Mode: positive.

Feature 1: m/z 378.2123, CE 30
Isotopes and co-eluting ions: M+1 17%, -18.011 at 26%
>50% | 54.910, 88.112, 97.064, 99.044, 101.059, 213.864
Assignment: Ion formula C17H32NO8+; adduct and structure open. A better scan would help confirm this. Estimated probability 0.94. RT 15.7 min.
Peaks:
- 97.064: C6H9O+
- 99.044: C5H7O2+
- 101.059: C5H9O2+

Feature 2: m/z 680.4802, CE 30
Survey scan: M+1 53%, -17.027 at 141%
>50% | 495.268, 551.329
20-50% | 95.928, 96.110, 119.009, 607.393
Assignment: Best ion formula, uncertain: C42H67NO4P+. A better scan would help confirm this. RT 15.6 min.

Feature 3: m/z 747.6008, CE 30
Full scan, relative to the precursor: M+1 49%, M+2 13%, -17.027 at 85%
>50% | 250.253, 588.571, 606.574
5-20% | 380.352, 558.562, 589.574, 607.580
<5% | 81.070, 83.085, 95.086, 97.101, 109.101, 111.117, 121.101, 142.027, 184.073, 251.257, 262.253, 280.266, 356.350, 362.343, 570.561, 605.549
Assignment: Ion formula C41H84N2O7P+; adduct and structure open. Estimated probability 0.98. RT 15.6 min.
Peaks:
- 83.085: C6H11+
- 95.086: C7H11+
- 250.253: C17H32N+
- 380.352: C24H46NO2+
- 588.571: C39H74NO2+ (loss of C2H10NO5P)
- 605.549: C39H73O4+ (loss of C2H11N2O3P)

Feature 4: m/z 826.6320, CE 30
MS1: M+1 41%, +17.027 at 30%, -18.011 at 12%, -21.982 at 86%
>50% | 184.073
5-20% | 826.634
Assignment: Best ion formula, uncertain: C47H89NO8P+. Estimated probability 0.83. RT 15.6 min.
Peaks:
- 184.073: C5H15NO4P+
- 826.634: C47H89NO8P+ precursor

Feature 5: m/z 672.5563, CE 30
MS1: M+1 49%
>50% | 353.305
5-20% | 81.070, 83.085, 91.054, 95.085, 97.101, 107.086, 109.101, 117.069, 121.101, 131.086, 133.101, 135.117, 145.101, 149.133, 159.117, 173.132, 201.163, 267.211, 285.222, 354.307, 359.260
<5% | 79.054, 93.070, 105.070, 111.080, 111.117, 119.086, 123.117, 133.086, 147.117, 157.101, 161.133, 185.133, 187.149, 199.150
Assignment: Best ion formula, uncertain: C42H74NO5+. RT 15.6 min.
Peaks:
- 81.070: C6H9+
- 83.085: C6H11+
- 91.054: C7H7+
- 95.085: C7H11+
- 97.101: C7H13+
- 105.070: C8H9+
- 107.086: C8H11+
- 109.101: C8H13+
- 111.117: C8H15+
- 117.069: C9H9+
- 119.086: C9H11+
- 121.101: C9H13+
- 123.117: C9H15+
- 131.086: C10H11+
- 133.101: C10H13+
- 135.117: C10H15+
- 145.101: C11H13+
- 147.117: C11H15+
- 149.133: C11H17+
- 159.117: C12H15+
- 161.133: C12H17+
- 173.132: C13H17+
- 201.163: C15H21+
- 267.211: C20H27+
- 353.305: C22H41O3+
- 359.260: C26H33N+•

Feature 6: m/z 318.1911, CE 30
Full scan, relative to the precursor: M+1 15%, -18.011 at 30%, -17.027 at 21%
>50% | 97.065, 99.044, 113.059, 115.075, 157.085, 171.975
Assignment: C15H28NO6+; most likely C15H24O6 as [M+NH4]+. No structure assigned. Estimated probability 0.88. RT 15.6 min.
Peaks:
- 97.065: C6H9O+
- 99.044: C5H7O2+
- 113.059: C6H9O2+
- 115.075: C6H11O2+
- 157.085: C8H13O3+ (loss of C7H15NO3)

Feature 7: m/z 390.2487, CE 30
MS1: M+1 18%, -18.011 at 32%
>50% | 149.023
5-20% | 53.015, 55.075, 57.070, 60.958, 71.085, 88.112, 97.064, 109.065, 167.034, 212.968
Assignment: Best ion formula, uncertain: C19H36NO7+. This ion alone may not settle the call. Estimated probability 0.70. RT 15.6 min.
Peaks:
- 57.070: C4H9+
- 71.085: C5H11+
- 88.112: C5H14N+
- 97.064: C6H9O+
- 109.065: C7H9O+
- 149.023: C8H5O3+
- 167.034: C8H7O4+

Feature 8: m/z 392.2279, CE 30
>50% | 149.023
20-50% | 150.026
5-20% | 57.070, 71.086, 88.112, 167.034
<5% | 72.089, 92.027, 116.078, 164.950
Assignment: Best ion formula, uncertain: C18H34NO8+. The call may need more than this one scan. Estimated probability 0.73. The spectrum may be mixed. RT 15.6 min.
Peaks:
- 57.070: C4H9+
- 71.086: C5H11+
- 149.023: C8H5O3+
- 167.034: C8H7O4+

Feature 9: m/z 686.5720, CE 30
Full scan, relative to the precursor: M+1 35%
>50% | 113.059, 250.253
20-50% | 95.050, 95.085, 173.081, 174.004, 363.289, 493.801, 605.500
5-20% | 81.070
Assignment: Best ion formula, uncertain: C43H76NO5+. A better scan would help confirm this. Estimated probability 0.74. RT 15.6 min.
Peaks:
- 81.070: C6H9+
- 95.050: C6H7O+
- 95.085: C7H11+
- 113.059: C6H9O2+
- 173.081: C8H13O4+
- 250.253: C17H32N+
- 363.289: C23H39O3+
- 605.500: C37H67NO5+•

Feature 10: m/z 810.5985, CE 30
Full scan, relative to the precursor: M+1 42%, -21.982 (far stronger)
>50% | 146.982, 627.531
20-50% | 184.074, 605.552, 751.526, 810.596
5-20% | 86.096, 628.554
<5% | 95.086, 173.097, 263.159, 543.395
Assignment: Ion formula C44H86NNaO8P+; adduct and structure open. A better scan would help confirm this. Estimated probability 0.92. RT 15.6 min.
Peaks:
- 86.096: C5H12N+
- 95.086: C7H11+
- 146.982: C2H5NaO4P+
- 605.552: C42H71NO+•
- 627.531: C39H72NaO4+ (loss of C5H14NO4P)
- 810.596: C44H86NNaO8P+ precursor

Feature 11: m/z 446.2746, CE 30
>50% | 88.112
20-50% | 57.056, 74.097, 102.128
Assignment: Best ion formula, uncertain: C22H40NO8+. A better scan would help confirm this. Estimated probability 0.73. The spectrum may be mixed. RT 15.6 min.
Peaks:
- 74.097: C4H12N+
- 88.112: C5H14N+
- 102.128: C6H16N+

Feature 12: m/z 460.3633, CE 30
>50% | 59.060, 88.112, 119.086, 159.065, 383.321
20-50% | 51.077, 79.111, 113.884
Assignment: Ion formula C25H50NO6+; adduct and structure open. A better scan would help confirm this. The spectrum may be mixed. RT 15.6 min.

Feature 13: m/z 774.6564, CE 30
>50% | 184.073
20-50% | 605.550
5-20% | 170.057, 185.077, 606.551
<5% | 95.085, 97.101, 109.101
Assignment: Probably SM 39:1;O2, C44H89N2O6P, as [M+H]+. The selected precursor is its M+1 isotope peak. Estimated probability 0.82. The spectrum may be mixed. RT 15.7 min.

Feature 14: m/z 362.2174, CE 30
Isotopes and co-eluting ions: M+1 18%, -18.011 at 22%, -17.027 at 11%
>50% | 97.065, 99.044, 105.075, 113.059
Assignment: Best ion formula, uncertain: C17H32NO7+. Estimated probability 0.58. RT 15.6 min.
Possible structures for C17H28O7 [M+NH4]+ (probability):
- [6-oxo-6-(2-prop-2-enoyloxyethoxy)hexyl] 6-hydroxyhexanoate, C=CC(=O)OCCOC(=O)CCCCCOC(=O)CCCCCO (0.37)
- none of these (0.63)
Peaks:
- 97.065: C6H9O+
- 99.044: C5H7O2+
- 113.059: C6H9O2+

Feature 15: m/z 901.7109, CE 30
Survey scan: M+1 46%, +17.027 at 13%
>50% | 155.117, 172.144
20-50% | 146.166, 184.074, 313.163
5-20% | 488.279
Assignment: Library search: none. No formula scored well. Low-mass fragments fit 172.144 C8H18N3O+, 155.117 C8H15N2O+. RT 15.6 min.

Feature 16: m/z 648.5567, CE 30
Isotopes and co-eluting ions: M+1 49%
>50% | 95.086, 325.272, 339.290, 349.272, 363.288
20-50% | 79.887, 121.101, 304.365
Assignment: Best ion formula, uncertain: C40H74NO5+. RT 15.6 min.

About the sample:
Source: Caenorhabditis elegans
Acquired on: Thermo Orbitrap ID-X Tribrid
Sample: method: positive mode lipidomics, C18; time: day 1 adult; genotype: wild type; medium: NGM plates with OP50, 51 mM NaCl; material: whole worms (day 1 adults); sample source: C.Elegans tissue
Project: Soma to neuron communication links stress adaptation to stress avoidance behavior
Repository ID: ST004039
